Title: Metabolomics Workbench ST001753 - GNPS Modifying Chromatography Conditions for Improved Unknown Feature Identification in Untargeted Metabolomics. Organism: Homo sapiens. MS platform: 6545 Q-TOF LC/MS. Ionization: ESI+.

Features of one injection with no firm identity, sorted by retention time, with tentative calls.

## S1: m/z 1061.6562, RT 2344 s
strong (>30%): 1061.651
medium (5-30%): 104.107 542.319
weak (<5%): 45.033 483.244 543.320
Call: Ion formula probably C52H100N2NaO14P2+. A better scan would help confirm this.

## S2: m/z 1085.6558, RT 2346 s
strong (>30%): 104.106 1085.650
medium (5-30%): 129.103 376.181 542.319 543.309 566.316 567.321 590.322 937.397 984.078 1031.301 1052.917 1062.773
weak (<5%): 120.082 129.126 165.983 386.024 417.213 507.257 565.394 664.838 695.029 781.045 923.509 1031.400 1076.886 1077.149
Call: Fragments with one fitting formula: 129.103 C6H13N2O+, 104.106 C5H14NO+.

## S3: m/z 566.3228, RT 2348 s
strong (>30%): 104.107 [C5H14NO+] 507.248 [C25H41NaO7P+ loss of C3H9N] 566.321 [precursor]
medium (5-30%): 86.096 [C5H12N+] 508.250
weak (<5%): 105.110 146.981
Call: Likely the lipid LPC 20:4 (C28H50NO7P, [M+Na]+).

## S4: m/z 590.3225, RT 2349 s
strong (>30%): 104.107 [C5H14NO+] 531.248 [C27H41NaO7P+ loss of C3H9N] 590.321 [precursor]
medium (5-30%): 86.096 [C5H12N+] 532.250
Call: Tentatively the lipid LPC 22:6 (C30H50NO7P, [M+Na]+).

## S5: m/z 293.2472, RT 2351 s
strong (>30%): 67.054 [C5H7+] 81.069 [C6H9+] 95.086 [C7H11+ loss of C12H22O2]
medium (5-30%): 41.039 [C3H5+] 57.070 [C4H9+] 95.048 97.101 [C7H13+ loss of C12H20O2] 109.066 [C7H9O+ loss of C12H24O] 109.100 [C8H13+ loss of C11H20O2] 111.042 111.079 119.083 121.101 [C9H13+ loss of C10H20O2] 123.115 133.101 [C10H13+ loss of C9H20O2] 137.133 [C10H17+ loss of C9H16O2] 145.097 147.117 [C11H15+ loss of C8H18O2] 149.022 151.112 [C10H15O+ loss of C9H18O] 159.117 [C12H15+ loss of C7H18O2] 161.133 [C12H17+ loss of C7H16O2] 165.159 173.131 195.098 202.966 220.878 233.157
Call: Tentatively the lipid FA 18:3 methyl ester (C19H32O2, [M+H]+).

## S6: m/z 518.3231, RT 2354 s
strong (>30%): 146.982 [C2H5NaO4P+] 459.248 [C21H41NaO7P+ loss of C3H9N] 518.321 [precursor]
medium (5-30%): 86.097 [C5H12N+] 313.273 [C19H37O3+] 460.250
Call: Tentatively the lipid LPC 16:0 (C24H50NO7P, [M+Na]+).

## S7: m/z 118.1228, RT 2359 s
strong (>30%): 44.050 [C2H6N+ loss of C4H10O] 45.034 [C2H5O+ loss of C4H11N] 58.066 [C3H8N+ loss of C3H8O] 59.073 72.081 [C4H10N+ loss of C2H6O] 100.112 [C6H14N+ loss of H2O] 118.123 [precursor]
medium (5-30%): 46.065 [C2H8N+ loss of C4H8O] 72.937 74.097 [C4H12N+ loss of C2H4O]
weak (<5%): 61.927 70.064 71.930
Call: Likely N,N-Diethylethanolamine, CCN(CC)CCO (C6H15NO, [M+H]+).
Structure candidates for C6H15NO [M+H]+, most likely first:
- 0.80 N,N-Diethylethanolamine, CCN(CC)CCO
- 0.20 something else

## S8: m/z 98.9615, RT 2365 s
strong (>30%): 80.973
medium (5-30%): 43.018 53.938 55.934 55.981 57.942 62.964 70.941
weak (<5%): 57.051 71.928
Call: Likely inorganic or metal-containing ion.

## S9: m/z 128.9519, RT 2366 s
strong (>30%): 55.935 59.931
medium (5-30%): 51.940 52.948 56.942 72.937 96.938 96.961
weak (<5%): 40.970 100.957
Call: Likely inorganic or metal-containing ion.

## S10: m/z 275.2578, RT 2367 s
strong (>30%): 45.034 [C2H5O+] 57.070 [C4H9+]
medium (5-30%): 43.055 [C3H7+] 71.085 [C5H11+] 85.102 [C6H13+ loss of C10H22O3] 89.060 107.071 [C4H11O3+ loss of C12H24]
Call: Likely 2-(2-dodecoxyethoxy)ethanol, CCCCCCCCCCCCOCCOCCO or a close isomer (C16H34O3, [M+H]+). Likely class: Organooxygen compounds.
Structure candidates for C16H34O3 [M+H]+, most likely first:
- 0.74 2-(2-dodecoxyethoxy)ethanol, CCCCCCCCCCCCOCCOCCO
- 0.26 something else

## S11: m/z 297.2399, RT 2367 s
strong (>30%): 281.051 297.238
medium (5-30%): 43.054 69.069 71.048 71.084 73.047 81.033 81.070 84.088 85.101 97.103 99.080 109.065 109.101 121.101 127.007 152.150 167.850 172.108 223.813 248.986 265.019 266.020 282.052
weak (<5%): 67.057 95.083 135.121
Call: Composition C16H34NaO3+; not identified further. Another ion of the same compound would help confirm this.

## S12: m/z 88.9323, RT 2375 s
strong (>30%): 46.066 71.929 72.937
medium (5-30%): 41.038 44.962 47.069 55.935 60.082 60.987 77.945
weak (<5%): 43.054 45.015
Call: Likely inorganic or metal-containing ion.

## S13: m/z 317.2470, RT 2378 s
strong (>30%): 55.054 [C4H7+] 67.055 [C5H7+] 69.070 [C5H9+] 81.070 [C6H9+] 95.086 [C7H11+] 105.069 [C8H9+] 107.087 117.069 [C9H9+] 129.069 [C10H9+ loss of C11H24O2] 131.085 [C10H11+ loss of C11H22O2] 133.100 [C10H13+ loss of C11H20O2] 141.068 145.100 [C11H13+ loss of C10H20O2] 157.101 [C12H13+ loss of C9H20O2] 159.115 [C12H15+ loss of C9H18O2] 183.116 187.111 [C13H15O+ loss of C8H18O] 201.126 [C14H17O+ loss of C7H16O] 215.145 243.210 [C18H27+ loss of C3H6O2] 267.207 285.217 317.247 [precursor]
medium (5-30%): 97.065 [C6H9O+] 161.134 175.147 [C13H19+ loss of C8H14O2] 201.162 [C15H21+ loss of C6H12O2] 213.163 [C16H21+ loss of C5H12O2]
Call: Likely formula C21H32O2 ([M+H]+, ion C21H33O2+).

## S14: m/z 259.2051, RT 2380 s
strong (>30%): 71.048 [C4H7O+ loss of C14H20] 84.960 93.069 [C7H9+ loss of C11H18O] 105.070 [C8H9+ loss of C10H18O] 119.085 [C9H11+ loss of C9H16O] 161.093 161.131 [C12H17+ loss of C6H10O] 164.873 175.147 [C13H19+ loss of C5H8O] 201.164 [C15H21+ loss of C3H6O]
medium (5-30%): 41.038 [C3H5+] 43.018 [C2H3O+] 69.071 [C5H9+ loss of C13H18O] 123.119 133.100 [C10H13+ loss of C8H14O] 145.100 [C11H13+ loss of C7H14O] 147.115 158.888 165.070 165.873 176.156 180.865 184.862 186.140 191.142 [C13H19O+ loss of C5H8] 204.980 215.175 216.186
Call: Ion formula probably C18H27O+.

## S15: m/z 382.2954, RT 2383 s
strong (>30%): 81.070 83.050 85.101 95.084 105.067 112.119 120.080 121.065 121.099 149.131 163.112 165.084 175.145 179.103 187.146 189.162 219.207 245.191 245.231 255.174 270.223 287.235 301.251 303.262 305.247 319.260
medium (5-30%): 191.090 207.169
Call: Ion formula probably C22H40NO4+. Much of the strong signal is not assigned to this ion.

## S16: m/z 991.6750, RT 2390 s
strong (>30%): 991.673 [precursor]
medium (5-30%): 496.340
weak (<5%): 104.107 [C5H14NO+] 184.073 [C5H15NO4P+] 478.328 497.342 599.438
Call: Ion formula probably C48H101N2O14P2+.

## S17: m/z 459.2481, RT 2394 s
strong (>30%): 459.247 [precursor]
medium (5-30%): 146.980 [C2H5NaO4P+] 313.272 [C19H37O3+ loss of C2H4NaO4P]
weak (<5%): 45.034 [C2H5O+] 57.034 [C3H5O+] 57.069 [C4H9+] 176.993 239.240 314.274 335.255 [C19H36NaO3+ loss of C2H5O4P] 415.223
Call: Ion formula probably C21H41NaO7P+.
Structure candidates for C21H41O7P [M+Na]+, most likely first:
- 0.12 CCCCCCCCCCCCCCCC(=O)OCC(O)COP1(=O)OCCO1 (in silico)
- 0.88 something else

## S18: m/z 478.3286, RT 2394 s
strong (>30%): 478.328 [precursor]
medium (5-30%): 86.096 [C5H12N+] 124.999 [C2H6O4P+]
weak (<5%): 44.049 [C2H6N+] 55.056 57.071 [C4H9+] 71.072 71.083 81.034 [C5H5O+] 81.069 [C6H9+] 83.084 [C6H11+] 89.059 137.132 [C10H17+] 163.016 [C5H8O4P+] 179.104 184.071 184.119 227.034 240.106 256.208 277.213 283.266 372.791 413.792 419.252 [C21H40O6P+ loss of C3H9N] 420.260 433.263 445.790
Call: Likely the lipid LPC 16:0 (C24H50NO7P, [M+H-H2O]+).

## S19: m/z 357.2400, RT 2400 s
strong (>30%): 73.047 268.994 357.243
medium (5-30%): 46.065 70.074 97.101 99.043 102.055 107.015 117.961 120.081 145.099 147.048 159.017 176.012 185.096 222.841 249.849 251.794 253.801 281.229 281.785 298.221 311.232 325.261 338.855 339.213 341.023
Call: Fragments with one fitting formula: 120.081 C8H10N+, 102.055 C4H8NO2+, 97.101 C7H13+, 46.065 C2H8N+.
